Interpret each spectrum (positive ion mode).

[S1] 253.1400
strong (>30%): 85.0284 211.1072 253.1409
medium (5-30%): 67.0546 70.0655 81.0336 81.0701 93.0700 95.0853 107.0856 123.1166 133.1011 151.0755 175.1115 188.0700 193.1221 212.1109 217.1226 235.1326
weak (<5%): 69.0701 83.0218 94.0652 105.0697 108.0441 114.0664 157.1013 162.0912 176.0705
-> By mass alone: 123.1166 C9H15+, 95.0853 C7H11+, 85.0284 C4H5O2+, 81.0701 C6H9+, 70.0655 C4H8N+, 67.0546 C5H7+. tR 4.2 min.

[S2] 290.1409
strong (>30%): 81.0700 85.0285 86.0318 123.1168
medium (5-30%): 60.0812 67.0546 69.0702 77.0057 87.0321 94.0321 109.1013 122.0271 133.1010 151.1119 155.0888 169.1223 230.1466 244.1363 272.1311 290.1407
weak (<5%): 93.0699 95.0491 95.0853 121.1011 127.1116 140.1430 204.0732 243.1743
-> Ion formula probably C13H24NO4S+. Estimated probability 0.59. tR 3.9 min.
Peak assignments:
  60.0812 = C3H10N+
  67.0546 = C5H7+
  69.0702 = C5H9+
  77.0057 = C2H5OS+
  81.0700 = C6H9+
  85.0285 = C4H5O2+
  93.0699 = C7H9+
  94.0321 = C2H8NOS+
  109.1013 = C8H13+
  122.0271 = C3H8NO2S+
  123.1168 = C9H15+
  133.1010 = C10H13+
  151.1119 = C10H15O+
  155.0888 = C9H15S+
  169.1223 = C10H17O2+
  244.1363 = C12H22NO2S+ (CH2O2 lost)
  272.1311 = C13H22NO3S+ (H2O lost)
  290.1407 = C13H24NO4S+ (precursor)

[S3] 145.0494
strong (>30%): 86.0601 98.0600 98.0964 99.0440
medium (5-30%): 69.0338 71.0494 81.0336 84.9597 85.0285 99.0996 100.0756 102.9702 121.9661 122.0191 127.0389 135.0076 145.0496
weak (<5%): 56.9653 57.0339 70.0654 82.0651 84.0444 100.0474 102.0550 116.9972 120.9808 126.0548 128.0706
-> Composition C6H9O4+; not identified further. tR 4.2 min.

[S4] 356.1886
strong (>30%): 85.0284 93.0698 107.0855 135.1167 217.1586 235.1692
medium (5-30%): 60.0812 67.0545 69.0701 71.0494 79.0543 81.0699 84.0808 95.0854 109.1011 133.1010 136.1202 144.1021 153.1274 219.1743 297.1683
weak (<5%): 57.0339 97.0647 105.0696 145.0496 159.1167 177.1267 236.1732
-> Formula candidates: C18H30NO4S+ (score 0.82, explains 94%). If right, neutral C18H29NO4S, [M+H]+. Assuming C18H30NO4S+: fragments: 235.1692 C15H23O2+, 219.1743 C15H23O+, 217.1586 C15H21O+, 159.1167 C12H15+, 153.1274 C10H17O+, 145.0496 C6H9O4+, 144.1021 C7H14NO2+, 135.1167 C10H15+, 133.1010 C10H13+, 109.1011 C8H13+, 107.0855 C8H11+, 97.0647 C6H9O+, 95.0854 C7H11+, 93.0698 C7H9+, 85.0284 C4H5O2+, 84.0808 C5H10N+, 81.0699 C6H9+, 79.0543 C6H7+, 71.0494 C4H7O+, 69.0701 C5H9+, 67.0545 C5H7+, 60.0812 C3H10N+. tR 4.0 min.

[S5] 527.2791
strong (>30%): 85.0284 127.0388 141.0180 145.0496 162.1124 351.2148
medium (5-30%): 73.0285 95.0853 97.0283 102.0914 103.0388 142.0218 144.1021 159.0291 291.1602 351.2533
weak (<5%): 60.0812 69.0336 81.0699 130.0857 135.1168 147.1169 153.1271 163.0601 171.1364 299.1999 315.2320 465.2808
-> By mass alone: 162.1124 C7H16NO3+, 145.0496 C6H9O4+, 144.1021 C7H14NO2+, 127.0388 C6H7O3+, 103.0388 C4H7O3+, 102.0914 C5H12NO+, 97.0283 C5H5O2+, 95.0853 C7H11+, 85.0284 C4H5O2+, 73.0285 C3H5O2+. Possible markers: 85.0284 (the acylcarnitine marker). Formula candidates: C26H43N2O7S+ (score 0.14, explains 100%). tR 3.8 min.

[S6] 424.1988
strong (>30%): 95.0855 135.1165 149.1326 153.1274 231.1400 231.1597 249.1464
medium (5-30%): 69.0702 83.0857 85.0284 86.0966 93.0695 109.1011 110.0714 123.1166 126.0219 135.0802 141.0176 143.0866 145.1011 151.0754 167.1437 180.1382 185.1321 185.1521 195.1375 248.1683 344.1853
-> Neutral losses: C6H8O6 to 248.1683. By mass alone: 167.1437 C11H19O+, 153.1274 C10H17O+, 149.1326 C11H17+, 145.1011 C11H13+, 135.1165 C10H15+, 135.0802 C9H11O+, 123.1166 C9H15+, 110.0714 C5H8N3+, 109.1011 C8H13+, 95.0855 C7H11+, 93.0695 C7H9+, 86.0966 C5H12N+, 85.0284 C4H5O2+, 83.0857 C6H11+, 69.0702 C5H9+. tR 3.9 min.

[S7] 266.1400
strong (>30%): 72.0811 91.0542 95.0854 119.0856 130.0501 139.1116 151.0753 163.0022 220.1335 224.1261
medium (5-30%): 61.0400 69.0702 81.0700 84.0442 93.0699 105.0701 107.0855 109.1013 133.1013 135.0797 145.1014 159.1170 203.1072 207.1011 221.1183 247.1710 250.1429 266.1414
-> Composition C14H20NO4+; not identified further. Estimated probability 0.99. tR 3.8 min.
Peak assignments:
  69.0702 = C5H9+
  72.0811 = C4H10N+
  81.0700 = C6H9+
  84.0442 = C4H6NO+
  91.0542 = C7H7+
  93.0699 = C7H9+
  95.0854 = C7H11+
  105.0701 = C8H9+
  107.0855 = C8H11+
  109.1013 = C8H13+
  119.0856 = C9H11+
  130.0501 = C5H8NO3+
  133.1013 = C10H13+
  135.0797 = C9H11O+
  139.1116 = C9H15O+
  145.1014 = C11H13+
  151.0753 = C9H11O2+
  159.1170 = C12H15+
  203.1072 = C13H15O2+ (CH5NO2 lost)
  207.1011 = C12H15O3+ (C2H5NO lost)
  220.1335 = C13H18NO2+ (CH2O2 lost)
  266.1414 = C14H20NO4+ (precursor)

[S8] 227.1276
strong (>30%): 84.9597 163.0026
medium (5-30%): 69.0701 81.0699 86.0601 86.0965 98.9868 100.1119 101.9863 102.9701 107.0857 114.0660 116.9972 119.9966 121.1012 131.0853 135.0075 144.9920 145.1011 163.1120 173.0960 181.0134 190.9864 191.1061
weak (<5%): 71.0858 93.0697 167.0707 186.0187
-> Neutral losses: 2 H2O to 191.1061. By mass alone: 163.1120 C11H15O+, 121.1012 C9H13+, 107.0857 C8H11+, 86.0965 C5H12N+, 81.0699 C6H9+, 69.0701 C5H9+. Possible markers: 86.0965 (leucine or isoleucine immonium). tR 4.0 min.

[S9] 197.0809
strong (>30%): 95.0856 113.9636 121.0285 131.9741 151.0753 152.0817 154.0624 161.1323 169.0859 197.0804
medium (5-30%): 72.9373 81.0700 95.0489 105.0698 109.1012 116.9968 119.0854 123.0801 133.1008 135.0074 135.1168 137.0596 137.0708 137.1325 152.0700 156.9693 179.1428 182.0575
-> C10H13O4+; most likely C10H12O4 as [M+H]+. No structure assigned. Estimated probability 0.86. tR 4.1 min.
Peak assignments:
  81.0700 = C6H9+
  95.0489 = C6H7O+
  95.0856 = C7H11+
  105.0698 = C8H9+ (C2H4O4 lost)
  109.1012 = C8H13+ (C2O4 lost)
  119.0854 = C9H11+ (CH2O4 lost)
  121.0285 = C7H5O2+ (C3H8O2 lost)
  123.0801 = C8H11O+ (C2H2O3 lost)
  137.0596 = C8H9O2+ (C2H4O2 lost)
  151.0753 = C9H11O2+ (CH2O2 lost)
  154.0624 = C8H10O3+•
  169.0859 = C9H13O3+ (CO lost)
  182.0575 = C9H10O4+•
  197.0804 = C10H13O4+ (precursor)

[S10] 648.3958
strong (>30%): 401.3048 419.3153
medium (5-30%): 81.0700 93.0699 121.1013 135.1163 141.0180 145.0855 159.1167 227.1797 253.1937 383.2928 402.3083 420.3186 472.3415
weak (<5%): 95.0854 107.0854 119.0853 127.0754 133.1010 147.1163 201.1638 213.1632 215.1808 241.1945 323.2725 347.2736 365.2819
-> Ion formula probably C32H58NO12+. Another ion of the same compound would help confirm this. tR 4.1 min.

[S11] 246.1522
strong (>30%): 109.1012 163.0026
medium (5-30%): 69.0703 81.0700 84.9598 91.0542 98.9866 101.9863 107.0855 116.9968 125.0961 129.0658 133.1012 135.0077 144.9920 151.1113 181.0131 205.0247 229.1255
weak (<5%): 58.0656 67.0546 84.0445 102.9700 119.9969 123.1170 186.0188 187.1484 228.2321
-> Composition C12H24NO2S+; not identified further. A better scan would help confirm this. Much of the strong signal is not assigned to this ion. tR 3.9 min.

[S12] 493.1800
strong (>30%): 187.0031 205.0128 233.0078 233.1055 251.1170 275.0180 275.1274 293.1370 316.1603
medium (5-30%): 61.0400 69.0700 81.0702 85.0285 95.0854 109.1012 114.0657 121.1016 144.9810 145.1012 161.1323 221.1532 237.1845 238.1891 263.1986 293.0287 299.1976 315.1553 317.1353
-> By mass alone: 161.1323 C12H17+, 145.1012 C11H13+, 121.1016 C9H13+, 114.0657 C4H8N3O+, 109.1012 C8H13+, 95.0854 C7H11+, 85.0285 C4H5O2+, 81.0702 C6H9+, 69.0700 C5H9+. Formula candidates: C23H29N2O10+ (score 0.13, explains 93%). tR 4.1 min.

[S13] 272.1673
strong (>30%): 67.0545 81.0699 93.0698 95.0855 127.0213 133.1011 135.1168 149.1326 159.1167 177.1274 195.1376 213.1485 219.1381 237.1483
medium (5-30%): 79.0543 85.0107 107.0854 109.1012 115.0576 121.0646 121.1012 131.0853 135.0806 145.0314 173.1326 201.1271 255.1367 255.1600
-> Composition C14H26NO2S+; not identified further. A better scan would help confirm this. Estimated probability 0.91. tR 4.2 min.
Peak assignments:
  67.0545 = C5H7+
  79.0543 = C6H7+
  81.0699 = C6H9+
  85.0107 = C4H5S+
  93.0698 = C7H9+
  95.0855 = C7H11+
  107.0854 = C8H11+
  109.1012 = C8H13+
  115.0576 = C6H11S+
  121.0646 = C8H9O+
  121.1012 = C9H13+
  127.0213 = C6H7OS+
  131.0853 = C10H11+
  133.1011 = C10H13+
  135.0806 = C9H11O+
  135.1168 = C10H15+
  145.0314 = C6H9O2S+
  149.1326 = C11H17+
  159.1167 = C12H15+
  173.1326 = C13H17+ (CH9NO2S lost)
  177.1274 = C12H17O+ (C2H9NOS lost)
  195.1376 = C12H19O2+ (C2H7NS lost)

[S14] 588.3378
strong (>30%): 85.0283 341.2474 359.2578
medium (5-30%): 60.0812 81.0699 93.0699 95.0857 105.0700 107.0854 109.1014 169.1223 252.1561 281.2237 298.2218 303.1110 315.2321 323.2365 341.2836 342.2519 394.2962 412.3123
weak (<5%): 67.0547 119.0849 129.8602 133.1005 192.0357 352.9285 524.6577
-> By mass alone: 169.1223 C10H17O2+, 109.1014 C8H13+, 107.0854 C8H11+, 105.0700 C8H9+, 95.0857 C7H11+, 93.0699 C7H9+, 85.0283 C4H5O2+, 81.0699 C6H9+, 60.0812 C3H10N+. Possible markers: 85.0283 (the acylcarnitine marker). tR 4.2 min.

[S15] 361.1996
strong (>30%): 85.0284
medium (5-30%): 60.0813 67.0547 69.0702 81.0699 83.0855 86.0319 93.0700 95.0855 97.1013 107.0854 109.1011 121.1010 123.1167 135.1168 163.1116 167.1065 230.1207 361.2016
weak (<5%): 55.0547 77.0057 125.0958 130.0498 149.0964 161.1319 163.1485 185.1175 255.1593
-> Ion formula probably C21H29O5+. Estimated probability 0.59. tR 3.9 min.
Peak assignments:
  55.0547 = C4H7+
  67.0547 = C5H7+
  69.0702 = C5H9+
  81.0699 = C6H9+
  83.0855 = C6H11+
  85.0284 = C4H5O2+
  93.0700 = C7H9+
  95.0855 = C7H11+
  97.1013 = C7H13+
  107.0854 = C8H11+
  109.1011 = C8H13+
  121.1010 = C9H13+
  123.1167 = C9H15+
  125.0958 = C8H13O+
  135.1168 = C10H15+
  149.0964 = C10H13O+
  161.1319 = C12H17+
  163.1116 = C11H15O+
  163.1485 = C12H19+
  167.1065 = C10H15O2+
  185.1175 = C10H17O3+
  255.1593 = C14H23O4+
  361.2016 = C21H29O5+ (precursor)

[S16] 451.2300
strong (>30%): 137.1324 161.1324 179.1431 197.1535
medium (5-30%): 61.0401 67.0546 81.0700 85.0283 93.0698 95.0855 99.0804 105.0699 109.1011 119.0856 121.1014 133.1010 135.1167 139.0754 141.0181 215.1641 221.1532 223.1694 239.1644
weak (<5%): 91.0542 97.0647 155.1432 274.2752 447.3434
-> By mass alone: 161.1324 C12H17+, 137.1324 C10H17+, 135.1167 C10H15+, 133.1010 C10H13+, 121.1014 C9H13+, 119.0856 C9H11+, 109.1011 C8H13+, 105.0699 C8H9+, 99.0804 C6H11O+, 95.0855 C7H11+, 93.0698 C7H9+, 85.0283 C4H5O2+, 81.0700 C6H9+, 67.0546 C5H7+. Formula candidates: C22H36NaO8+ (score 0.17, explains 95%); C24H35O8+ (score 0.12, explains 95%). tR 3.9 min.

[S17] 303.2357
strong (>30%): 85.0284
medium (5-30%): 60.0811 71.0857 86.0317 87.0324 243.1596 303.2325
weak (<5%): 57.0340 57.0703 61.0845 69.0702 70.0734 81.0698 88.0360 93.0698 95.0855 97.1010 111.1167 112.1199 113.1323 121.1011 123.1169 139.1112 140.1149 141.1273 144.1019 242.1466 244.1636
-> By mass alone: 85.0284 C4H5O2+, 71.0857 C5H11+, 60.0811 C3H10N+. Possible markers: 85.0284 (the acylcarnitine marker). tR 3.8 min.

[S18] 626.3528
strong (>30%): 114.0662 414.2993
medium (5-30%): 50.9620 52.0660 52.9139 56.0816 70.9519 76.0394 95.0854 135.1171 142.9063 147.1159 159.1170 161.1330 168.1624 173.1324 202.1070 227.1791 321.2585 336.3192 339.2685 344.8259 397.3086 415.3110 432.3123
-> C32H52NO11+; most likely C32H51NO11 as [M+H]+. No structure assigned. Estimated probability 0.84. tR 4.2 min.
Candidates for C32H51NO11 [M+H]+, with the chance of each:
  Glycochenodeoxycholic acid 3-glucuronide, CC(CCC(=O)NCC(=O)O)C1CCC2C3C(O)CC4CC(OC5OC(C(=O)O)C(O)C(O)C5O)CCC4(C)C3CCC12C 16%
  CC(CCC(=O)NCC(=O)O)C1CCC2C3CCC4CC(OC5OC(C(=O)O)C(O)C(O)C5O)CCC4(C)C3CC(O)C12C (in silico) 5%
  none of these 79%
Peak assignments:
  76.0394 = C2H6NO2+
  95.0854 = C7H11+
  135.1171 = C10H15+
  147.1159 = C11H15+
  159.1170 = C12H15+
  161.1330 = C12H17+
  173.1324 = C13H17+
  202.1070 = C9H16NO4+
  227.1791 = C17H23+
  321.2585 = C24H33+
  339.2685 = C24H35O+
  397.3086 = C27H41O2+
  414.2993 = C26H40NO3+
  432.3123 = C26H42NO4+

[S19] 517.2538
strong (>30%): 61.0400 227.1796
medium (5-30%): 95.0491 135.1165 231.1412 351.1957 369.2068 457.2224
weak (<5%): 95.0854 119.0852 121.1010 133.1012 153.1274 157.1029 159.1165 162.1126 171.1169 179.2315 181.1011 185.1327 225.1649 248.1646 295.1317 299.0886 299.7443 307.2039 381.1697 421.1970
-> By mass alone: 135.1165 C10H15+, 95.0491 C6H7O+. tR 4.1 min.

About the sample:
Sample origin: Homo sapiens
Mass spectrometer: Q Exactive
Study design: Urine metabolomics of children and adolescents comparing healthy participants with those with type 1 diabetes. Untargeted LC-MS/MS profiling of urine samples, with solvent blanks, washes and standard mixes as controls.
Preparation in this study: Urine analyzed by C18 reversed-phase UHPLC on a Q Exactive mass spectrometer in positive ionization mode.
Material: urine
Clinical group: healthy
Method: C18 RP-UHPLC positive mode, Q Exactive
Title: SEED Grants - - Urine
